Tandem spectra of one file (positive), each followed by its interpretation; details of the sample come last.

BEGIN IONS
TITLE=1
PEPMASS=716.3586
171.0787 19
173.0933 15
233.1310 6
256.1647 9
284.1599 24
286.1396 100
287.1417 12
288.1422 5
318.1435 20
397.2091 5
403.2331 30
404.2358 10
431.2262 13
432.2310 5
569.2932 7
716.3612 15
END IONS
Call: No confident formula. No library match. Eluted at 5.7 min.

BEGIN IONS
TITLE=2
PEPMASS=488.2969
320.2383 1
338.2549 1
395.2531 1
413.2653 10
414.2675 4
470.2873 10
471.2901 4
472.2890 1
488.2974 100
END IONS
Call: Likely glycocholic acid, CC(CCC(=O)NCC(=O)O)C1CCC2C3C(O)CC4CC(O)CCC4(C)C3CC(O)C12C or a close isomer (C26H43NO6, [M+Na]+). Class: Steroids and steroid derivatives. Confidence 0.81. Eluted at 9.9 min.
Candidates for C26H43NO6 [M+Na]+, with the chance of each: glycocholic acid, CC(CCC(=O)NCC(=O)O)C1CCC2C3C(O)CC4CC(O)CCC4(C)C3CC(O)C12C 0.39 | CC(CCC(=O)NCC(=O)O)C1CCC2C3CC(O)C4CC(O)CCC4(C)C3CC(O)C12C 0.11 | CC(CCC(=O)NCC(=O)O)C1CCC2C3(O)CCC4CC(O)CCC4(C)C3CC(O)C12C 0.05 | none of these 0.45
Annotated peaks: 338.2549: C16H36NO6+ | 395.2531: C24H36NaO3+ | 413.2653: C24H38NaO4+ | 470.2873: C26H41NNaO5+ | 488.2974: precursor

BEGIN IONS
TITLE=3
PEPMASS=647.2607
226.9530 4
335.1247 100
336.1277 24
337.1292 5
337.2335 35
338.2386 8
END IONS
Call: Best ion formula, uncertain: C38H40NaO8+. Confidence 0.76. Eluted at 10.7 min.
Annotated peaks: 335.1247: C19H20NaO4+

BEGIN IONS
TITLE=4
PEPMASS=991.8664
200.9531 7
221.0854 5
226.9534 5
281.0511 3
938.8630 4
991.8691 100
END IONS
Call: Likely siloxane background ion. Confidence 0.95. Eluted at 13.9 min.

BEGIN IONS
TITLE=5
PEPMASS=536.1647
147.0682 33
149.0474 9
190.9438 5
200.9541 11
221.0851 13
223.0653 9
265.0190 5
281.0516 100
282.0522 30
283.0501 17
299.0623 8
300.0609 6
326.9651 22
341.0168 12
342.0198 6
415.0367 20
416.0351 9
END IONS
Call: Likely siloxane background ion. Confidence 0.95. Eluted at 14.0 min.

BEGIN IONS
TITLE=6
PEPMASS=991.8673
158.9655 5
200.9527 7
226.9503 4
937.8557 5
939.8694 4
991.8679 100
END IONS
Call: Likely siloxane background ion. A better scan would help confirm this. Confidence 0.92. Eluted at 14.3 min.

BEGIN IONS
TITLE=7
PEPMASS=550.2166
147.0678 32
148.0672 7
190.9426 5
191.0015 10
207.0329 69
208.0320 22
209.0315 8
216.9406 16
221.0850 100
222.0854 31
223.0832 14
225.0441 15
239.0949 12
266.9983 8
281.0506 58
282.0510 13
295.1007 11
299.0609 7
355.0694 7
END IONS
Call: Likely siloxane background ion. Confidence 0.95. Eluted at 14.5 min.

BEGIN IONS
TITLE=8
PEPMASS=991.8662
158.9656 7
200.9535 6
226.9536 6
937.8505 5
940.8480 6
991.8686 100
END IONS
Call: Likely siloxane background ion. A better scan would help confirm this. Confidence 0.92. Eluted at 15.0 min.

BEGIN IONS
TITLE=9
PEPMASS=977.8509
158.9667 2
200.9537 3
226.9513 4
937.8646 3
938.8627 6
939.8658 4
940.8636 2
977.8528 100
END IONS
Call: Likely siloxane background ion. A better scan would help confirm this. Confidence 0.93. Eluted at 15.2 min.

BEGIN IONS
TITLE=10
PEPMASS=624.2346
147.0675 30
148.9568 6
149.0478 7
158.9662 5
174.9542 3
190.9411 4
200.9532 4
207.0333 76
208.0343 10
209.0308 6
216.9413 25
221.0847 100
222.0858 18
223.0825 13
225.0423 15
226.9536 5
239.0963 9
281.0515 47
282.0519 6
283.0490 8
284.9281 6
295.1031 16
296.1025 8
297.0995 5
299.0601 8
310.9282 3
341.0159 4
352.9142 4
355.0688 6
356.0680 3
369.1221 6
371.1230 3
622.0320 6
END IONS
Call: Likely siloxane background ion. Confidence 0.95. Eluted at 15.3 min.

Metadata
Organism: Streptomyces
MS platform: Bruker maXis ESI Quadrupole TOF
Run details: medium: YPM agar; extract: methanol, solid phase extraction; material: agar culture extract
Tags: Streptomyces, Insect-associated
